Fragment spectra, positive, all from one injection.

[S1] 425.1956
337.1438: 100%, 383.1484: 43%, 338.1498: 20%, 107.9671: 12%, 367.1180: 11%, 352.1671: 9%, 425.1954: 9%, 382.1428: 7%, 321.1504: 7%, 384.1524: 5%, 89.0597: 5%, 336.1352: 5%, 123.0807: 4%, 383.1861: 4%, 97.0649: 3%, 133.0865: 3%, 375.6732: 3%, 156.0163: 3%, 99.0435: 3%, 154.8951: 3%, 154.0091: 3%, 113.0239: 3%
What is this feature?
Precursor loses C3H6 to 383.1484. Low-mass fragments fit 89.0597 C4H9O2+. Ranked ion formulas (unconfirmed): C17H33N2O8S+, score 0.12. Eluted at 316 s.

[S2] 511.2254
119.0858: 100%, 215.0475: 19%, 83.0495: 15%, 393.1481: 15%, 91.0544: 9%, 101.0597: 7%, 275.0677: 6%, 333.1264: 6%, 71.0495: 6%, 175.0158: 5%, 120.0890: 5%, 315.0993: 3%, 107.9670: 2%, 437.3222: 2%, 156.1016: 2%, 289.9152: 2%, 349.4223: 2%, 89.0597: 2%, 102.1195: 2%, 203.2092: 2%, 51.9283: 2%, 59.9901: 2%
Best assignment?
Tentative composition C29H36O6P+. Estimated probability 0.78. Eluted at 340 s.
Structure candidates for C29H35O6P [M+H]+, most likely first: 0.10 CC(C)(c1ccccc1)c1ccc(OP2(=O)OCC(CO)(CO)CO2)c(C(C)(C)c2ccccc2)c1 (in silico); 0.90 something else
Assigned peaks: 393.1481 = C20H26O6P+; 333.1264 = C18H22O4P+; 275.0677 = C11H16O6P+; 215.0475 = C9H12O4P+; 175.0158 = C6H8O4P+; 119.0858 = C9H11+; 101.0597 = C5H9O2+; 91.0544 = C7H7+; 83.0495 = C5H7O+; 71.0495 = C4H7O+

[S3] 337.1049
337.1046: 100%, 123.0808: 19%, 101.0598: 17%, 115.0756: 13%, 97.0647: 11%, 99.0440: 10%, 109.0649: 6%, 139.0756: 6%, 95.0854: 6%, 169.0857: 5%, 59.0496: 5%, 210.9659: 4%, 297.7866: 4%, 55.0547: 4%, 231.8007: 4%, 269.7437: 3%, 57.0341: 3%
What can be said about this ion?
Tentative composition C18H18NaO5+. A better scan would help confirm this. Estimated probability 0.90. Eluted at 316 s.
Structure candidates for C18H18O5 [M+Na]+, most likely first: 0.12 [1-(4-methoxyphenyl)-1-oxopropan-2-yl] 2-phenoxyacetate, COc1ccc(C(=O)C(C)OC(=O)COc2ccccc2)cc1; 0.04 4-[(E)-2-(3,4,5-trimethoxyphenyl)ethenyl]benzoic acid, COc1cc(C=Cc2ccc(C(=O)O)cc2)cc(OC)c1OC; 0.04 O=C(O)CC1COc2cc(OCCOc3ccccc3)ccc21; 0.80 something else
Assigned peaks: 337.1046 = C18H18NaO5+ (precursor); 169.0857 = C9H13O3+; 139.0756 = C8H11O2+; 115.0756 = C6H11O2+; 109.0649 = C7H9O+; 101.0598 = C5H9O2+; 99.0440 = C5H7O2+; 97.0647 = C6H9O+; 95.0854 = C7H11+; 59.0496 = C3H7O+; 57.0341 = C3H5O+; 55.0547 = C4H7+

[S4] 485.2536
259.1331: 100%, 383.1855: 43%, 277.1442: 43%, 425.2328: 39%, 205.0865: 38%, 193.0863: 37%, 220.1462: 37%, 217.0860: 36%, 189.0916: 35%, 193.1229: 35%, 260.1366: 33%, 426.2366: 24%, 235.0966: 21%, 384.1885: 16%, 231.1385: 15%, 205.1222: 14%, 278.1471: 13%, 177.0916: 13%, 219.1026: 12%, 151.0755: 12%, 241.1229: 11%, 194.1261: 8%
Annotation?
C28H37O7+; most likely C28H36O7 as [M+H]+. No structure assigned. Estimated probability 0.89. Eluted at 334 s.
Structure candidates for C28H36O7 [M+H]+, most likely first: 0.39 CCCc1c(OCCCOc2ccc(C(C)=O)c(OC)c2CCC)ccc2c1OC(C(=O)O)CC2; 0.61 something else
Assigned peaks: 425.2328 = C26H33O5+ (C2H4O2 lost); 383.1855 = C23H27O5+; 277.1442 = C16H21O4+; 259.1331 = C16H19O3+; 241.1229 = C16H17O2+; 235.0966 = C13H15O4+; 231.1385 = C15H19O2+; 220.1462 = C14H20O2+•; 219.1026 = C13H15O3+; 217.0860 = C13H13O3+; 205.1222 = C13H17O2+; 205.0865 = C12H13O3+; 193.1229 = C12H17O2+; 193.0863 = C11H13O3+; 189.0916 = C12H13O2+; 177.0916 = C11H13O2+; 151.0755 = C9H11O2+

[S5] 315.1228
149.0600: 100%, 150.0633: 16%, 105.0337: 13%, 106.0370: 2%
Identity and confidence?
[M+H]+ of C18H18O5, probably Diethylene glycol dibenzoate, O=C(OCCOCCOC(=O)c1ccccc1)c1ccccc1. Estimated probability 0.84. Eluted at 317 s.
Structure candidates for C18H18O5 [M+H]+, most likely first: 0.84 Diethylene glycol dibenzoate, O=C(OCCOCCOC(=O)c1ccccc1)c1ccccc1; 0.16 something else
Assigned peaks: 149.0600 = C9H9O2+ (piece *CCOC(=O)c1ccccc1); 105.0337 = C7H5O+ benzoyl

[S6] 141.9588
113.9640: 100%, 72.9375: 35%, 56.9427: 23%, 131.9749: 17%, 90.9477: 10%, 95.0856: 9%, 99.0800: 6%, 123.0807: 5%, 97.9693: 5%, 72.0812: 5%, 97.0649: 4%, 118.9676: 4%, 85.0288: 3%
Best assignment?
Reads as iron adduct ion (FeC3H4NO2+). Estimated probability 0.97. Eluted at 308 s.

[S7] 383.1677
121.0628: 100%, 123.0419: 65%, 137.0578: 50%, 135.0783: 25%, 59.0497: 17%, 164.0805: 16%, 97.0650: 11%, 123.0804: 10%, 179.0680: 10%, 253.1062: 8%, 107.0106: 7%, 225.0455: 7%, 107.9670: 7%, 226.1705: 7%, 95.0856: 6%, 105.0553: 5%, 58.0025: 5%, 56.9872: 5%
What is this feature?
C17H28NaO8+; most likely C17H28O8 as [M+Na]+. No structure assigned. A better scan would help confirm this. Estimated probability 0.82. Eluted at 309 s.
Assigned peaks: 179.0680 = C8H12NaO3+; 137.0578 = C6H10NaO2+; 135.0783 = C7H12NaO+; 123.0419 = C5H8NaO2+; 121.0628 = C6H10NaO+; 107.0106 = C4H4NaO2+; 105.0553 = C4H9O3+; 97.0650 = C6H9O+; 95.0856 = C7H11+; 59.0497 = C3H7O+

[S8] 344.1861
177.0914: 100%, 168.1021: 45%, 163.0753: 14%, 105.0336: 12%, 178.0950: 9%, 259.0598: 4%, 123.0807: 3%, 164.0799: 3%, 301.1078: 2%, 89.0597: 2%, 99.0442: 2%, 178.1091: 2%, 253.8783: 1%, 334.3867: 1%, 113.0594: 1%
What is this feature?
Tentative composition C20H26NO4+. Estimated probability 0.64. Eluted at 310 s.
Assigned peaks: 177.0914 = C11H13O2+; 168.1021 = C9H14NO2+; 163.0753 = C10H11O2+; 105.0336 = C7H5O+

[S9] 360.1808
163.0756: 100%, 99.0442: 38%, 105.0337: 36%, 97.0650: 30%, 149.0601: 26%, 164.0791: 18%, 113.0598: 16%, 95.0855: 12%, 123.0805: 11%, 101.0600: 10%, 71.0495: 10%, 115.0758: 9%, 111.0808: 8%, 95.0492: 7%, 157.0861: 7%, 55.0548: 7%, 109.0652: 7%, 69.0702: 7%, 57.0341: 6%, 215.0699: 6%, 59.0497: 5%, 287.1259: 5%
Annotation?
Likely Di(propylene glycol) dibenzoate, CC(COCC(C)OC(=O)c1ccccc1)OC(=O)c1ccccc1 or a close isomer (C20H22O5, [M+NH4]+). Likely class: Benzene and substituted derivatives. Estimated probability 0.73. Eluted at 317 s.
Structure candidates for C20H22O5 [M+NH4]+, most likely first: 0.29 Di(propylene glycol) dibenzoate, CC(COCC(C)OC(=O)c1ccccc1)OC(=O)c1ccccc1; 0.11 2-(2-benzoyloxypropoxy)propyl benzoate, CC(COC(=O)c1ccccc1)OCC(C)OC(=O)c1ccccc1; 0.04 2-(1-benzoyloxypropan-2-yloxy)propyl benzoate, CC(COC(=O)c1ccccc1)OC(C)COC(=O)c1ccccc1; 0.04 3-(3-benzoyloxypropoxy)propyl benzoate, O=C(OCCCOCCCOC(=O)c1ccccc1)c1ccccc1; 0.52 something else
Assigned peaks: 215.0699 = C13H11O3+; 163.0756 = C10H11O2+; 157.0861 = C8H13O3+; 149.0601 = C9H9O2+; 115.0758 = C6H11O2+; 113.0598 = C6H9O2+; 111.0808 = C7H11O+; 109.0652 = C7H9O+; 105.0337 = C7H5O+; 101.0600 = C5H9O2+; 99.0442 = C5H7O2+; 97.0650 = C6H9O+; 95.0855 = C7H11+; 95.0492 = C6H7O+; 71.0495 = C4H7O+; 69.0702 = C5H9+; 59.0497 = C3H7O+; 57.0341 = C3H5O+; 55.0548 = C4H7+

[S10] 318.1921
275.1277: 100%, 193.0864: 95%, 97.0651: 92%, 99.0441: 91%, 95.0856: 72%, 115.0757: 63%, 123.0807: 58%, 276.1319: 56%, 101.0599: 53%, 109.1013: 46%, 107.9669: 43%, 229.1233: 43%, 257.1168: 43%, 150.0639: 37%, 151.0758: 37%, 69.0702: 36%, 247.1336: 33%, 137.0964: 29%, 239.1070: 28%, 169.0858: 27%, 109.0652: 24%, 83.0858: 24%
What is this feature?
C15H28NO6+; most likely C15H24O6 as [M+NH4]+. No structure assigned. A better scan would help confirm this. Estimated probability 0.77. Eluted at 319 s.
Assigned peaks: 247.1336 = C15H19O3+ (H9NO3 lost); 229.1233 = C15H17O2+ (H11NO4 lost); 169.0858 = C9H13O3+; 151.0758 = C9H11O2+; 137.0964 = C9H13O+; 115.0757 = C6H11O2+; 109.1013 = C8H13+; 109.0652 = C7H9O+; 101.0599 = C5H9O2+; 99.0441 = C5H7O2+; 97.0651 = C6H9O+; 95.0856 = C7H11+; 83.0858 = C6H11+; 69.0702 = C5H9+

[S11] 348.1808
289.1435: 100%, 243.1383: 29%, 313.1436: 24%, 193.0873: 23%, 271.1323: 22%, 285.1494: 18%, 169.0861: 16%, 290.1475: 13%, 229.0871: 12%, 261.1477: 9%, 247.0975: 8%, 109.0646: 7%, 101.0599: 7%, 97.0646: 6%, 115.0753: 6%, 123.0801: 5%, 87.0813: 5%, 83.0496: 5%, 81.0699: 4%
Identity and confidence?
C19H26NO5+; most likely C19H22O5 as [M+NH4]+. No structure assigned. Estimated probability 0.87. Eluted at 308 s.
Assigned peaks: 313.1436 = C19H21O4+ (H2O + NH3 lost); 289.1435 = C17H21O4+ (C2H5NO lost); 285.1494 = C18H21O3+ (CH5NO2 lost); 247.0975 = C14H15O4+; 243.1383 = C16H19O2+; 229.0871 = C14H13O3+; 169.0861 = C9H13O3+; 115.0753 = C6H11O2+; 109.0646 = C7H9O+; 101.0599 = C5H9O2+; 97.0646 = C6H9O+; 87.0813 = C5H11O+; 83.0496 = C5H7O+; 81.0699 = C6H9+

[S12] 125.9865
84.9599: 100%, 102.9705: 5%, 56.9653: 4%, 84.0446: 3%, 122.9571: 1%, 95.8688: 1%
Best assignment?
Reads as calcium adduct ion (CaC3H4NO2+). Estimated probability 0.65. Eluted at 322 s.

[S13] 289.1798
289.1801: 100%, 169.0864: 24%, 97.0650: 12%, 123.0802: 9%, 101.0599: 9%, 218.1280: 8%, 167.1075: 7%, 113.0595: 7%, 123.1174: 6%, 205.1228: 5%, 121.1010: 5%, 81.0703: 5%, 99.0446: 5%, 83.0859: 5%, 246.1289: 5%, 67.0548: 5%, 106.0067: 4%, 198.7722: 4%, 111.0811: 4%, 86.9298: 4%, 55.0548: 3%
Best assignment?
Tentative composition C18H25O3+. Estimated probability 0.76. Eluted at 318 s.
Assigned peaks: 289.1801 = C18H25O3+ (precursor); 205.1228 = C13H17O2+ (C5H8O lost); 169.0864 = C9H13O3+; 167.1075 = C10H15O2+; 123.1174 = C9H15+; 121.1010 = C9H13+; 113.0595 = C6H9O2+; 111.0811 = C7H11O+; 101.0599 = C5H9O2+; 99.0446 = C5H7O2+; 97.0650 = C6H9O+; 83.0859 = C6H11+; 81.0703 = C6H9+; 67.0548 = C5H7+; 55.0548 = C4H7+

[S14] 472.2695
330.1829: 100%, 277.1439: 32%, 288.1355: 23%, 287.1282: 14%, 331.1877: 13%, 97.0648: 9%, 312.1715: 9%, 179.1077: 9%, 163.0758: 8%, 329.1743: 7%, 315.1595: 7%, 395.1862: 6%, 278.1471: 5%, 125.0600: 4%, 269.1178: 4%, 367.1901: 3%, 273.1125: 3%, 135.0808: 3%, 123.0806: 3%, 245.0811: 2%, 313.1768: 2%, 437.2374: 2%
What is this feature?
Tentative composition C27H38NO6+. Estimated probability 0.59. Eluted at 336 s.
Assigned peaks: 395.1862 = C24H27O5+ (C3H11NO lost); 330.1829 = C20H26O4+•; 315.1595 = C19H23O4+; 288.1355 = C17H20O4+•; 287.1282 = C17H19O4+; 277.1439 = C16H21O4+; 179.1077 = C11H15O2+; 163.0758 = C10H11O2+; 97.0648 = C6H9O+

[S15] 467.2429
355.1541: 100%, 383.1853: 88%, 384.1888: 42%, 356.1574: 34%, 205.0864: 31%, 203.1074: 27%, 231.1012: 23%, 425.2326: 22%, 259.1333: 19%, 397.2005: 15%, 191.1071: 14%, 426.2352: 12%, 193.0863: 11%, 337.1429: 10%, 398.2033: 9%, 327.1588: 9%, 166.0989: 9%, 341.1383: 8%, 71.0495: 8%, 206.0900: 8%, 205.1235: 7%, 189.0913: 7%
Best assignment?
C28H35O6+; most likely C28H34O6 as [M+H]+. No structure assigned. Estimated probability 0.76. Eluted at 333 s.
Assigned peaks: 425.2326 = C26H33O5+ (C2H2O lost); 397.2005 = C24H29O5+ (C4H6O lost); 383.1853 = C23H27O5+ (C5H8O lost); 355.1541 = C21H23O5+; 341.1383 = C20H21O5+; 327.1588 = C20H23O4+; 259.1333 = C16H19O3+; 231.1012 = C14H15O3+; 205.1235 = C13H17O2+; 205.0864 = C12H13O3+; 203.1074 = C13H15O2+; 193.0863 = C11H13O3+; 191.1071 = C12H15O2+; 189.0913 = C12H13O2+; 71.0495 = C4H7O+

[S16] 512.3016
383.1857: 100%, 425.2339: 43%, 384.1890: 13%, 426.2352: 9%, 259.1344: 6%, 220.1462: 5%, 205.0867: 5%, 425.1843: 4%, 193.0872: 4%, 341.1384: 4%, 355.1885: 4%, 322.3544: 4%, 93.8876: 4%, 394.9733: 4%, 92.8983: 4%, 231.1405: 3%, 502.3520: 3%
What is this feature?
C30H42NO6+; most likely C30H38O6 as [M+NH4]+. No structure assigned. A better scan would help confirm this. Estimated probability 0.84. Eluted at 328 s.
Assigned peaks: 425.2339 = C26H33O5+ (C4H9NO lost); 383.1857 = C23H27O5+; 341.1384 = C20H21O5+; 205.0867 = C12H13O3+; 193.0872 = C11H13O3+

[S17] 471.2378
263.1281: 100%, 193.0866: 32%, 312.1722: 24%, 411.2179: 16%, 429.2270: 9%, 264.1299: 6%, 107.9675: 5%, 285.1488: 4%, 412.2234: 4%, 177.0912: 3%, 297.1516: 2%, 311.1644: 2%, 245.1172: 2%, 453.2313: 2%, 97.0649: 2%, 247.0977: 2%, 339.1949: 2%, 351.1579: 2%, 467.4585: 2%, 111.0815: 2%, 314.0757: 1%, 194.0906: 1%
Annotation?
Tentative composition C27H35O7+. Estimated probability 0.54. Eluted at 322 s.
Assigned peaks: 429.2270 = C25H33O6+ (C2H2O lost); 411.2179 = C25H31O5+ (C2H4O2 lost); 312.1722 = C20H24O3+•; 285.1488 = C18H21O3+; 263.1281 = C15H19O4+; 193.0866 = C11H13O3+

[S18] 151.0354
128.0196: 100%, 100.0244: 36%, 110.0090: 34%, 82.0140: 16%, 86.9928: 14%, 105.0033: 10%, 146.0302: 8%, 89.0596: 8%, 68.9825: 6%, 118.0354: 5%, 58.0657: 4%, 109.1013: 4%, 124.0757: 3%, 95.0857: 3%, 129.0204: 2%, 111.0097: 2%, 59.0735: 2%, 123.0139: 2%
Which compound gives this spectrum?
Reads as magnesium adduct ion (MgC5H7N2O2+). Estimated probability 0.79. Eluted at 311 s.

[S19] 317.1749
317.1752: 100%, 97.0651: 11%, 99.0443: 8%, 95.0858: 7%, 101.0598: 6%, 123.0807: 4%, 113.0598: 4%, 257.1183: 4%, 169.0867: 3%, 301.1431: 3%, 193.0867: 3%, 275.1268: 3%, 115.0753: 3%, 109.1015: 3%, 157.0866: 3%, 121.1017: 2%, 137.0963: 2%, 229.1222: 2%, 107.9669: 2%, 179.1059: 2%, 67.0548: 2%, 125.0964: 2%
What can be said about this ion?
C19H25O4+; most likely C19H24O4 as [M+H]+. No structure assigned. Estimated probability 0.82. Eluted at 308 s.
Assigned peaks: 317.1752 = C19H25O4+ (precursor); 301.1431 = C18H21O4+ (CH4 lost); 257.1183 = C16H17O3+ (C3H8O lost); 229.1222 = C15H17O2+ (C4H8O2 lost); 193.0867 = C11H13O3+; 169.0867 = C9H13O3+; 157.0866 = C8H13O3+; 137.0963 = C9H13O+; 125.0964 = C8H13O+; 121.1017 = C9H13+; 115.0753 = C6H11O2+; 113.0598 = C6H9O2+; 109.1015 = C8H13+; 101.0598 = C5H9O2+; 99.0443 = C5H7O2+; 97.0651 = C6H9O+; 95.0858 = C7H11+; 67.0548 = C5H7+

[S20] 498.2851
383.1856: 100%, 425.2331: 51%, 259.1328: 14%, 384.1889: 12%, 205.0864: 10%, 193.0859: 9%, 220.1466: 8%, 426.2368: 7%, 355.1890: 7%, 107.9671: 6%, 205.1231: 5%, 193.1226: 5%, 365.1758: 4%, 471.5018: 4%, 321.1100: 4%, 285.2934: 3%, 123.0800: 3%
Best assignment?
Tentative composition C29H40NO6+. Estimated probability 0.62. Eluted at 331 s.
Assigned peaks: 425.2331 = C26H33O5+ (C3H7NO lost); 383.1856 = C23H27O5+; 259.1328 = C16H19O3+; 205.1231 = C13H17O2+; 205.0864 = C12H13O3+; 193.1226 = C12H17O2+; 193.0859 = C11H13O3+

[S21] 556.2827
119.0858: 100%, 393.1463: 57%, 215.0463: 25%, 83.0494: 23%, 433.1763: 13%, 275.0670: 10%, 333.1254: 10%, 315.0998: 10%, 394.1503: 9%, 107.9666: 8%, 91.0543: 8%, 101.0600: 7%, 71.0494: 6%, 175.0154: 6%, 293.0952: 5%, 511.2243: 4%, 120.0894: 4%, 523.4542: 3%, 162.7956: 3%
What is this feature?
Low-mass fragments fit 119.0858 C9H11+, 101.0600 C5H9O2+, 91.0543 C7H7+, 83.0494 C5H7O+, 71.0494 C4H7O+. Eluted at 340 s.

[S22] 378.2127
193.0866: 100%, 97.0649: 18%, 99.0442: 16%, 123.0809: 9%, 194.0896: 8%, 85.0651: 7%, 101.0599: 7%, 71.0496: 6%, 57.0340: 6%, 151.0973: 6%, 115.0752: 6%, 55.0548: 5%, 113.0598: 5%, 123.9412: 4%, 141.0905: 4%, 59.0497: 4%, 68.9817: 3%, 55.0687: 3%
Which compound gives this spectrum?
C17H32NO8+; most likely C17H28O8 as [M+NH4]+. No structure assigned. A better scan would help confirm this. Estimated probability 0.82. Eluted at 321 s.
Assigned peaks: 193.0866 = C11H13O3+; 151.0973 = C6H15O4+; 115.0752 = C6H11O2+; 113.0598 = C6H9O2+; 101.0599 = C5H9O2+; 99.0442 = C5H7O2+; 97.0649 = C6H9O+; 85.0651 = C5H9O+; 71.0496 = C4H7O+; 57.0340 = C3H5O+; 55.0548 = C4H7+

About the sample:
Source: Homo sapiens
Mass spectrometer: Q Exactive
Sample: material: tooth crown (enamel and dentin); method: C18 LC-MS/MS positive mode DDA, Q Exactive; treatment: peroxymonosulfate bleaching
Data set: phase 3 300 human teeth samples
Tags: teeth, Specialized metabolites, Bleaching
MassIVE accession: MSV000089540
